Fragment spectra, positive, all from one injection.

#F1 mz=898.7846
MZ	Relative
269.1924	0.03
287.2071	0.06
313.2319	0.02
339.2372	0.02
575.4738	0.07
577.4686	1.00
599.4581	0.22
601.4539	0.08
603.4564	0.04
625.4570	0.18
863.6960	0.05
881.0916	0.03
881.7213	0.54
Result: Tentative composition C57H104NO6+. (p = 0.79). Eluted at 27.4 min.
Peak assignments: 577.4686 C35H63NO5+•

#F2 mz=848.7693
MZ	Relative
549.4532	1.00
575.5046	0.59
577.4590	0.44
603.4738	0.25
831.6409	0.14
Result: Tentative composition C53H102NO6+. Eluted at 27.4 min.
Peak assignments: 575.5046 C37H67O4+ | 549.4532 C34H61O5+

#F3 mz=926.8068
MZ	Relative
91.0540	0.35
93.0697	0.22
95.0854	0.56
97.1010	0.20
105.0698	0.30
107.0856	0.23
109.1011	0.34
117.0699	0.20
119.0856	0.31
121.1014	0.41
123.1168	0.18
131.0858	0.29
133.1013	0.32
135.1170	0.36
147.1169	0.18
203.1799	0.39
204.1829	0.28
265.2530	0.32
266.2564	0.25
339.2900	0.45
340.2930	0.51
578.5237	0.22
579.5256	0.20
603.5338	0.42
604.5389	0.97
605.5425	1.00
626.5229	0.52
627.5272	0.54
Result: The ion is C59H106NO6+. Likely class: Glycerolipids. What was isolated is the M+2 isotope of that ion. (p = 0.94). Eluted at 27.4 min.

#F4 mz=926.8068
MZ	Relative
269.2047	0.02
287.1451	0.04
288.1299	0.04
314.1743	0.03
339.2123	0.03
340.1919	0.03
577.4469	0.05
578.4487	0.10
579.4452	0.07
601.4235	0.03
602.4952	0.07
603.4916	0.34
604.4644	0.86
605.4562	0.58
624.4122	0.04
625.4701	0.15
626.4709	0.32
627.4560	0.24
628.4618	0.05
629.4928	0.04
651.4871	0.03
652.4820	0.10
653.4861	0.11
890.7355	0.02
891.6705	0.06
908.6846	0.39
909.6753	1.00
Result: The ion is C59H106NO6+. What was isolated is the M+2 isotope of that ion. Eluted at 27.4 min.

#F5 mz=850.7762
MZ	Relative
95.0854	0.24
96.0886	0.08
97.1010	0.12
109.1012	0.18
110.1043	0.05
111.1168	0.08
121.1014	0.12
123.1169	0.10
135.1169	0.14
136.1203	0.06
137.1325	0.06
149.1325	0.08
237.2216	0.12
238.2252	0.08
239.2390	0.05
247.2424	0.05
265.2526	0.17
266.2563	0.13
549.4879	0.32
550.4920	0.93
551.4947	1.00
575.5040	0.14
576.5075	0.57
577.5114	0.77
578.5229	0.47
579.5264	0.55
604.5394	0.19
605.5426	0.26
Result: The ion is C53H102NO6+. What was isolated is the M+2 isotope of that ion. Eluted at 27.4 min.

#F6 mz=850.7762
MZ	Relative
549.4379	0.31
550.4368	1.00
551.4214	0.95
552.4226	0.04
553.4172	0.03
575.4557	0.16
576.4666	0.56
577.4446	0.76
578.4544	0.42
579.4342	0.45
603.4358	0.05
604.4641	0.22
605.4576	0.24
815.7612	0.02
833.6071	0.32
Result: Tentative composition C53H102NO6+. What was isolated is the M+2 isotope of that ion. Eluted at 27.4 min.

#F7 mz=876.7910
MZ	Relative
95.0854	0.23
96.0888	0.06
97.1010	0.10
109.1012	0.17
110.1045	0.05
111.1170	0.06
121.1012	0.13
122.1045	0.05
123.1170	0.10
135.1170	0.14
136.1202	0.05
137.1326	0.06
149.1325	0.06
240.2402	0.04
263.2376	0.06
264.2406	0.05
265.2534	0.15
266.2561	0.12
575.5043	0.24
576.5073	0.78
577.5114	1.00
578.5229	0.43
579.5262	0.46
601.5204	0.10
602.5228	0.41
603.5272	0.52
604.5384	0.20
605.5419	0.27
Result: Tentative composition C55H104NO6+. What was isolated is the M+2 isotope of that ion. Eluted at 27.5 min.

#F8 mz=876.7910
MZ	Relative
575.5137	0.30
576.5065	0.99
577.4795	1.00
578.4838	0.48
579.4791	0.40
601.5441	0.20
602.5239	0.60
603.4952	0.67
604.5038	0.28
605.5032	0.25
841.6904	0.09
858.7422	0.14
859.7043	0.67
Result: Tentative composition C55H104NO6+. What was isolated is the M+2 isotope of that ion. Eluted at 27.5 min.

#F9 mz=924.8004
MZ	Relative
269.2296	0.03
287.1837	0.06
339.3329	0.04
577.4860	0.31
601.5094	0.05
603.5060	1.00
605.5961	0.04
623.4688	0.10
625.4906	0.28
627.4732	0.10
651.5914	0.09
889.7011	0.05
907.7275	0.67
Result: Tentative composition C59H106NO6+. Some main peaks are unassigned, so the spectrum may be mixed. Eluted at 27.5 min.

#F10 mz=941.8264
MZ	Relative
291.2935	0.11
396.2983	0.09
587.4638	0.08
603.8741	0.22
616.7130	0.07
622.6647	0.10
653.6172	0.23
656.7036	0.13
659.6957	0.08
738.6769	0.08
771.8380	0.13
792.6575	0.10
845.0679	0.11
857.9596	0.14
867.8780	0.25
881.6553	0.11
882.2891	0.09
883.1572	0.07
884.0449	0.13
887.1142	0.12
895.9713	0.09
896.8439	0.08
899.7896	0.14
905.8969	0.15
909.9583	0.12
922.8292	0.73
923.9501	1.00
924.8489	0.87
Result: Tentative composition C59H109N2O6+. This ion alone may not settle the call. Eluted at 27.5 min.

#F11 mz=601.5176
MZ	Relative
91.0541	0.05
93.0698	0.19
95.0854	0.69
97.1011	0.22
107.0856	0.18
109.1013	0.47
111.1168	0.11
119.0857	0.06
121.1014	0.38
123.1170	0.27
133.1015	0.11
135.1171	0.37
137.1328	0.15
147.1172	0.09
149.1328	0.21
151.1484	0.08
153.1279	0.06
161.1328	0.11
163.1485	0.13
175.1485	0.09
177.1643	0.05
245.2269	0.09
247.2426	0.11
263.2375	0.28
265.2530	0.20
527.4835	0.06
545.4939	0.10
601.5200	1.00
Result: Ion C39H69O4+, likely [M+H-H2O]+ of C39H70O5; structure open. (p = 0.85). Eluted at 27.5 min.
Peak assignments: 601.5200 precursor | 545.4939 C36H65O3+ (loss of C3H4O) | 527.4835 C36H63O2+ (loss of C3H6O2) | 265.2530 C18H33O+ | 263.2375 C18H31O+ | 247.2426 C18H31+ | 245.2269 C18H29+ | 177.1643 C13H21+ | 175.1485 C13H19+ | 163.1485 C12H19+ | 161.1328 C12H17+ | 153.1279 C10H17O+ | 151.1484 C11H19+ | 149.1328 C11H17+ | 147.1172 C11H15+ | 137.1328 C10H17+ | 135.1171 C10H15+ | 133.1015 C10H13+ | 123.1170 C9H15+ | 121.1014 C9H13+ | 119.0857 C9H11+ | 111.1168 C8H15+ | 109.1013 C8H13+ | 107.0856 C8H11+ | 97.1011 C7H13+ | 95.0854 C7H11+ | 93.0698 C7H9+ | 91.0541 C7H7+

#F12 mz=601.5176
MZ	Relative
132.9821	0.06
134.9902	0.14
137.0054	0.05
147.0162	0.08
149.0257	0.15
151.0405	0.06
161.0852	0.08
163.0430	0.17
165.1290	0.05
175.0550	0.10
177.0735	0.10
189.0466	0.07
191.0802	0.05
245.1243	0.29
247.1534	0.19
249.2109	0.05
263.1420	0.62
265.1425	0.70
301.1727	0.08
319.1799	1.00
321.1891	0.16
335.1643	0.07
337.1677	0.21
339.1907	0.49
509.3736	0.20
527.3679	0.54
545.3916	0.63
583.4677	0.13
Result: Tentative composition C39H69O4+. This scan alone may not settle the call. Some main peaks are unassigned, so the spectrum may be mixed. Eluted at 27.5 min.

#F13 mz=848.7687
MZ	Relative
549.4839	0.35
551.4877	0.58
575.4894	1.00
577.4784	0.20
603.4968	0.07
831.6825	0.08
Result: Tentative composition C53H102NO6+. This scan alone may not settle the call. Eluted at 27.6 min.

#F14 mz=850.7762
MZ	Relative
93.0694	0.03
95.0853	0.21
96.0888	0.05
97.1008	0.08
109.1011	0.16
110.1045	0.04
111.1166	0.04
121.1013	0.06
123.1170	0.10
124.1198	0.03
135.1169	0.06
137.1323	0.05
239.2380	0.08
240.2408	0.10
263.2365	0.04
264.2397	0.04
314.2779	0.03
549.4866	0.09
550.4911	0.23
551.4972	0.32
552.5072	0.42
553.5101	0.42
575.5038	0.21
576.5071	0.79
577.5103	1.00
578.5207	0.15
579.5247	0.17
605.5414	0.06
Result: The ion is C53H102NO6+. What was isolated is the M+2 isotope of that ion. Eluted at 27.6 min.

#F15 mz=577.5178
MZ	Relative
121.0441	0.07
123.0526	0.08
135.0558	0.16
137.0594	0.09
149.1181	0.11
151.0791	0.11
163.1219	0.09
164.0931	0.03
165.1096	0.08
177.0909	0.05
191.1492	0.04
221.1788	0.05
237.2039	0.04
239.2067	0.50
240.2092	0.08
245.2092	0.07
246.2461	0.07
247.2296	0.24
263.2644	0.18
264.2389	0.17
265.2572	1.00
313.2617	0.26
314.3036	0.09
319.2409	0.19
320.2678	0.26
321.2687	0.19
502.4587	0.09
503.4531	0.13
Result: The ion is C37H69O4+. This scan alone may not settle the call. Some main peaks are unassigned, so the spectrum may be mixed. Eluted at 27.6 min.

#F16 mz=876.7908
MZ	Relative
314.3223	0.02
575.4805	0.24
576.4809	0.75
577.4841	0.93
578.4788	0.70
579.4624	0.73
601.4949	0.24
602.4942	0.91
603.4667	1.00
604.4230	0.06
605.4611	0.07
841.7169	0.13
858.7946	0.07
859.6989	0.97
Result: Tentative composition C55H104NO6+. What was isolated is the M+2 isotope of that ion. Eluted at 27.6 min.

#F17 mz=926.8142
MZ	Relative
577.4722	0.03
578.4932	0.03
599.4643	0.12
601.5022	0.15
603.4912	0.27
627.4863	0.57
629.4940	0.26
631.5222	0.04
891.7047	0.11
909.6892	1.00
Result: Tentative composition C59H108NO6+. This scan alone may not settle the call. Some main peaks are unassigned, so the spectrum may be mixed. Eluted at 27.6 min.

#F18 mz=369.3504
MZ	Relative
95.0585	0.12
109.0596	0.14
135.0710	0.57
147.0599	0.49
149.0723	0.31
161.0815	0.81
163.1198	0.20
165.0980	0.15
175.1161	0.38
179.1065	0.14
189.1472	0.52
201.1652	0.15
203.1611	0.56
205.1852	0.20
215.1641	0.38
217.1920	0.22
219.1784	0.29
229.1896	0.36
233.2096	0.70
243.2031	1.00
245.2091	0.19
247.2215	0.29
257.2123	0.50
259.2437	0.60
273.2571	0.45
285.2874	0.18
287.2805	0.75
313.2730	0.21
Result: The ion is C27H45+. This scan alone may not settle the call. Some main peaks are unassigned, so the spectrum may be mixed. Eluted at 27.7 min.

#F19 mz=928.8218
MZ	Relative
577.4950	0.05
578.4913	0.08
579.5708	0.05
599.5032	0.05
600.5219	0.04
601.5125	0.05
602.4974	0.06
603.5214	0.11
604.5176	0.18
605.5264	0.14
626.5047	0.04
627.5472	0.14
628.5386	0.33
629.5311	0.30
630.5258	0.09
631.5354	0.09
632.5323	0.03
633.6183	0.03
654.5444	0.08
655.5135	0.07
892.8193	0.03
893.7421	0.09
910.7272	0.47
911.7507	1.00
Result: The ion is C59H108NO6+. What was isolated is the M+2 isotope of that ion. Eluted at 27.7 min.

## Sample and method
Species: Homo sapiens
Acquired on: LTQ Velos ETD
Study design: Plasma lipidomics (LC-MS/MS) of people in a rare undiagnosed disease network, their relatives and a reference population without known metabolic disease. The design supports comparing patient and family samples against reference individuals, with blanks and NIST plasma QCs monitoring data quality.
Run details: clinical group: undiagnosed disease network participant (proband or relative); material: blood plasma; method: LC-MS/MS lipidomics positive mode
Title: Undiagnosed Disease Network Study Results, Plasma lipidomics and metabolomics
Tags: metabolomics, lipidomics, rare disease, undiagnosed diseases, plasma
